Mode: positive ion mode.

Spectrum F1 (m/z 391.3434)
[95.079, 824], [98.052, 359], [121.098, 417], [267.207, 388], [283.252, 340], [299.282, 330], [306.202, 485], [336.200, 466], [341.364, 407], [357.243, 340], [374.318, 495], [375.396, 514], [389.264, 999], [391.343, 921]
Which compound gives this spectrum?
The ion is C22H47O5+. Another ion of the same compound would help confirm this. Much of the strong signal is not assigned to this ion. RT 30.7 min.

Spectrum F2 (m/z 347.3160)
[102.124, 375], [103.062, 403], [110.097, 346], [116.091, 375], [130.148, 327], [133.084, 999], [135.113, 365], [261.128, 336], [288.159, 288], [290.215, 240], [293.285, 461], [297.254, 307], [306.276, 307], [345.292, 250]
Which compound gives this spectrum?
Losses from the precursor: 3 H2O to 293.285. Small ions: 110.097 C7H12N+. No formula scored well. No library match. RT 30.7 min.

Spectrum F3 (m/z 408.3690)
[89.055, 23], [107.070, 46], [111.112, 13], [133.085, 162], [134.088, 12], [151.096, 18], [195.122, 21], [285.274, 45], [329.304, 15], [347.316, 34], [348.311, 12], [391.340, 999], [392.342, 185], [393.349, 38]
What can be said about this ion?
Tentatively 2-[2-[2-(2-tetradecoxyethoxy)ethoxy]ethoxy]ethanol, CCCCCCCCCCCCCCOCCOCCOCCOCCO or a related isomer (C22H46O5, [M+NH4]+). Likely class: Organooxygen compounds. RT 30.7 min.
Fragment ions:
  391.340: C22H47O5+ (NH3 lost)
  107.070: C4H11O3+
Structure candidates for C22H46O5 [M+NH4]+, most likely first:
  2-[2-[2-(2-tetradecoxyethoxy)ethoxy]ethoxy]ethanol, CCCCCCCCCCCCCCOCCOCCOCCOCCO: 0.61
  other: 0.39

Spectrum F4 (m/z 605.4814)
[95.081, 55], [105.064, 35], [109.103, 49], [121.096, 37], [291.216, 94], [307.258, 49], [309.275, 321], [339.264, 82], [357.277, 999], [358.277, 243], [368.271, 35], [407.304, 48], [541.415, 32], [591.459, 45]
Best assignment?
Tentative composition C37H65O6+. RT 31.5 min.
Fragment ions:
  591.459: C36H63O6+ (CH2 lost)
  357.277: C24H37O2+
  291.216: C15H31O5+

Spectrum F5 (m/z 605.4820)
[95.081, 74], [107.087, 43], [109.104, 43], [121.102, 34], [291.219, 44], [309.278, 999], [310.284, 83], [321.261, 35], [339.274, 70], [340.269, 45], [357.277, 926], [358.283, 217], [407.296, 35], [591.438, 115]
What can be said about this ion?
Tentative composition C37H65O6+. RT 31.5 min.

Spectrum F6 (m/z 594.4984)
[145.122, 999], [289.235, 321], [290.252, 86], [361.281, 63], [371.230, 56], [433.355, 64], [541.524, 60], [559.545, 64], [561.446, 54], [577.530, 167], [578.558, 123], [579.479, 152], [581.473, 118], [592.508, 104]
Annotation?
Likely formula C32H64O8 ([M+NH4]+, ion C32H68NO8+). Likely class: Organooxygen compounds. A better scan would help confirm this. RT 31.8 min.
Fragment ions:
  433.355: C24H49O6+
  145.122: C8H17O2+
Structure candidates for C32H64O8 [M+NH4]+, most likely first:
  1,6,11,16,21,26,31,36-octaoxacyclotetracontane, C1CCOCCCCOCCCCOCCCCOCCCCOCCCCOCCCCOCCCCOC1: 0.34
  other: 0.66

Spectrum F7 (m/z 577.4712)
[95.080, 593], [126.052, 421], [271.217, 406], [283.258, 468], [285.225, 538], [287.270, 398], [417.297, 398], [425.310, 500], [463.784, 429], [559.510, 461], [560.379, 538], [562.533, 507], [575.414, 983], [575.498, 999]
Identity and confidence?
The ion is C32H65O8+. Another ion of the same compound would help confirm this. Much of the strong signal is not assigned to this ion. RT 31.8 min.

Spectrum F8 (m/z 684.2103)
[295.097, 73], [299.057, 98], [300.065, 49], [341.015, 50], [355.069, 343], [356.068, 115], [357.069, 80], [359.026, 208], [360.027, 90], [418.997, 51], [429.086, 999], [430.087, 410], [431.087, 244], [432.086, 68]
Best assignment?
Likely siloxane background ion. A better scan would help confirm this. RT 32.1 min.

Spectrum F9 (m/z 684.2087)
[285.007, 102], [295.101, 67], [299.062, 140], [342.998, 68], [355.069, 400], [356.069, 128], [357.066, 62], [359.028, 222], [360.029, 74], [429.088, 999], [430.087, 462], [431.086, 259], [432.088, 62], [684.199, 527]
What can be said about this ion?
Likely siloxane background ion. RT 32.2 min.

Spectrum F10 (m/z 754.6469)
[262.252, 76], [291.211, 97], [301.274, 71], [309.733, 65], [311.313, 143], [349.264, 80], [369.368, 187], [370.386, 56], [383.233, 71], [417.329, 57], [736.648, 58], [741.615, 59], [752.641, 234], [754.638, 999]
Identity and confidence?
No formula scored well. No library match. RT 32.7 min.

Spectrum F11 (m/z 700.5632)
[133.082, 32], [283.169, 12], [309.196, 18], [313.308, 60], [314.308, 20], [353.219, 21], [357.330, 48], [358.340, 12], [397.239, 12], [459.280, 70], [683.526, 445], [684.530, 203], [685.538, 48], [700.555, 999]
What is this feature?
Tentative composition C36H78NO11+. RT 32.8 min.

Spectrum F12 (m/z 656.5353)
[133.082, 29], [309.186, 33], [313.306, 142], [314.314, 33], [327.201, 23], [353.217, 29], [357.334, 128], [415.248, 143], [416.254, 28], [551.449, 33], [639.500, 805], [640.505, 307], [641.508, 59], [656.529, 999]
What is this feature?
Tentative composition C34H74NO10+. RT 32.9 min.

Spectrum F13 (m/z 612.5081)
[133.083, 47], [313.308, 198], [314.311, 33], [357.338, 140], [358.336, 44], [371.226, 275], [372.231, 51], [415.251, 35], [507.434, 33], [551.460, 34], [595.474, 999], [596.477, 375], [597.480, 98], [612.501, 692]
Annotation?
Tentative composition C32H70NO9+. RT 33.0 min.

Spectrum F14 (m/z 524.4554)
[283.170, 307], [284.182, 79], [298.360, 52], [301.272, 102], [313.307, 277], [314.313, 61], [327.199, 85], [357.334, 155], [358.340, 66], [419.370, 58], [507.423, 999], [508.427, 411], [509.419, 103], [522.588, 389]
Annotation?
The ion is C28H62NO7+. A better scan would help confirm this. RT 33.1 min.

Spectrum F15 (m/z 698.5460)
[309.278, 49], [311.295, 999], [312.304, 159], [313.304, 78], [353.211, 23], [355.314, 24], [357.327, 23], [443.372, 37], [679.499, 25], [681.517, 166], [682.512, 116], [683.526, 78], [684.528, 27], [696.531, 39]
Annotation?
Tentatively CCCCCCCCCCCCCCCCCC(=O)OCCOCCOCCOCCOCCOCCOCCOCCOCCO or a related isomer (C36H72O11, [M+NH4]+). Likely class: Fatty Acyls. RT 33.3 min.
Fragment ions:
  682.512: C35H72NO11+ (CH4 lost)
  681.517: C36H73O11+ (NH3 lost)
  311.295: C20H39O2+
  309.278: C20H37O2+
Structure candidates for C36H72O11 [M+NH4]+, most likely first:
  CCCCCCCCCCCCCCCCCC(=O)OCCOCCOCCOCCOCCOCCOCCOCCOCCO: 0.66
  other: 0.34

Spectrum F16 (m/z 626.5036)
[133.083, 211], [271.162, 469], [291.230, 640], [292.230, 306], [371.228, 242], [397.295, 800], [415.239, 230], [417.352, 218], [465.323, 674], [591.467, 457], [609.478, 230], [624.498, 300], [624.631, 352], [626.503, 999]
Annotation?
Losses from the precursor: NH3 to 609.478, H2O + NH3 to 591.467. No formula scored well. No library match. RT 33.7 min.

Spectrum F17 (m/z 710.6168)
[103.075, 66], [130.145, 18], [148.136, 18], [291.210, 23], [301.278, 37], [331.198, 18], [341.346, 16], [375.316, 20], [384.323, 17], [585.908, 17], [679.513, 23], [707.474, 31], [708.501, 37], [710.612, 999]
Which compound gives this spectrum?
No formula scored well. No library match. RT 33.7 min.

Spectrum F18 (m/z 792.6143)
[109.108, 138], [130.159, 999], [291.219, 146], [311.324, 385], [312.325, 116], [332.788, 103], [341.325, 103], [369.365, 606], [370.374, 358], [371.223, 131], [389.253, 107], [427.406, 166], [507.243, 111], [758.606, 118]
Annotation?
Small ions: 130.159 C8H20N+. No formula scored well. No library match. RT 33.8 min.

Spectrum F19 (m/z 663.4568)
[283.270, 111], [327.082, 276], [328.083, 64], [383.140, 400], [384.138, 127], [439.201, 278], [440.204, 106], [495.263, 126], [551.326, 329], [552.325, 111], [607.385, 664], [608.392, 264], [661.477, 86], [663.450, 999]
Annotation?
Tentative composition C42H64O4P+. A better scan would help confirm this. RT 33.9 min.

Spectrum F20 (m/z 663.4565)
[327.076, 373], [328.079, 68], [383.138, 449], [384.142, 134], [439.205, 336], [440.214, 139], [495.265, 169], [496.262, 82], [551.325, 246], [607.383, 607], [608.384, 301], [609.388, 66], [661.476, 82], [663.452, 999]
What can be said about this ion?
Tentative composition C42H64O4P+. A better scan would help confirm this. RT 34.0 min.

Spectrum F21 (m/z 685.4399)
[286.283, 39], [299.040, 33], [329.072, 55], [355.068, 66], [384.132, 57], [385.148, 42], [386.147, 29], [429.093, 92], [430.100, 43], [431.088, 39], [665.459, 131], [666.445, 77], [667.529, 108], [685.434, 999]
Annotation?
Tentative composition C42H63NaO4P+. Another ion of the same compound would help confirm this. RT 34.0 min.

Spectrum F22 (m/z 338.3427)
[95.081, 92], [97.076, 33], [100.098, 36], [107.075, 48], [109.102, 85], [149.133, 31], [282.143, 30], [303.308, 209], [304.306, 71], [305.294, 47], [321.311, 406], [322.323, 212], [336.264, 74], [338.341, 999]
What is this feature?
Tentative composition C22H44NO+. RT 34.2 min.

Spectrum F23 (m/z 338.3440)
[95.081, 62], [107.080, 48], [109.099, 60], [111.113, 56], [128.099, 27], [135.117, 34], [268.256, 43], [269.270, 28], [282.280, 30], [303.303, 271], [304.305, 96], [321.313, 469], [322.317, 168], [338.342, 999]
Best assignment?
The ion is C22H44NO+. RT 34.2 min.

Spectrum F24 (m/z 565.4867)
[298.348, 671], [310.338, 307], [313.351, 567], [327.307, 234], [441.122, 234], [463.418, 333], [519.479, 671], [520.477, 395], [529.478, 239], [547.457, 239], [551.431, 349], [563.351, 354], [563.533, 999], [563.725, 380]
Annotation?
Tentative composition C35H65O5+. A better scan would help confirm this. RT 34.3 min.

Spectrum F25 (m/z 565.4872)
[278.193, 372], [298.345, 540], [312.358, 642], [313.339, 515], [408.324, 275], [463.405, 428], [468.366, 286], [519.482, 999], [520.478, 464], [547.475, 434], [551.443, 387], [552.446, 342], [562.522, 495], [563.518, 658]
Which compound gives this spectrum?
Tentative composition C35H65O5+. A better scan would help confirm this. RT 34.3 min.

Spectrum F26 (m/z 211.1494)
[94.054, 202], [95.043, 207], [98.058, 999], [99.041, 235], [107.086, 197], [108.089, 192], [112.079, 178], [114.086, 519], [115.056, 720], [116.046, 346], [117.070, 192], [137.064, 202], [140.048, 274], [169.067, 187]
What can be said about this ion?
Small ions: 117.070 C9H9+, 115.056 C9H7+, 107.086 C8H11+. No formula scored well. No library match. RT 40.2 min.

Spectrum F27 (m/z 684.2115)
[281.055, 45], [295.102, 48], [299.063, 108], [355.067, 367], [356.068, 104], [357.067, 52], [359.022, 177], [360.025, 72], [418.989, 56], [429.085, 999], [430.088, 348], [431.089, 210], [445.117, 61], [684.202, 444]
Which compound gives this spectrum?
Likely siloxane background ion. RT 40.2 min.

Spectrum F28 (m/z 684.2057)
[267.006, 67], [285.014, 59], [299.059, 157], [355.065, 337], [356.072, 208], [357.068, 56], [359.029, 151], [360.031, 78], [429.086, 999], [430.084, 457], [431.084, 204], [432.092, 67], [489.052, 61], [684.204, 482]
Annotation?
Likely siloxane background ion. RT 40.3 min.

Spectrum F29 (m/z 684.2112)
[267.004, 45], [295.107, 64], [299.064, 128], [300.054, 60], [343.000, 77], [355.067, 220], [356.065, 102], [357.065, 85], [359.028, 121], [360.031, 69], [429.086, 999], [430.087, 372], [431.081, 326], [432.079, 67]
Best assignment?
Likely siloxane background ion. RT 40.3 min.

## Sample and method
Source: Streptomyces
Acquired on: GCT
Setting: marine sponge-associated
Material: bacterial culture isolated from marine sponge
Data set: Streptomyces from around Sabang island
Keywords: Marine Bacteria, Streptomyces
